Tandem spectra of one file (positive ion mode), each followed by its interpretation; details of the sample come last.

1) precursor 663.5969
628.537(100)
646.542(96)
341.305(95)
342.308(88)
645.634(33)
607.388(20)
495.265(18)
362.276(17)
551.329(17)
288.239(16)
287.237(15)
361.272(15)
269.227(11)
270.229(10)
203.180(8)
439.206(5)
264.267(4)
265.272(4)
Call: Ion formula probably C41H79N2O4+. This ion alone may not settle the call. Retention 489 s.

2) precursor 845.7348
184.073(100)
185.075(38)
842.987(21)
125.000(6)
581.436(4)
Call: Ion formula probably C49H100N2O6P+. What was isolated is the M+2 isotope of that ion. (p = 0.56). Retention 519 s.

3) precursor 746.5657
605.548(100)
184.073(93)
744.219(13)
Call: Ion formula probably C41H81NO8P+. Likely class: Glycerophospholipids. (p = 0.90). Retention 492 s.
Assigned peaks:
  184.073 C5H15NO4P+
  605.548 C39H73O4+

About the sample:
Organism: Mus musculus
Sample metadata: time: 24 weeks of age; treatment: high-fat diet, diet reversed to control; material: sciatic nerve; strain: C57BL/6
Study: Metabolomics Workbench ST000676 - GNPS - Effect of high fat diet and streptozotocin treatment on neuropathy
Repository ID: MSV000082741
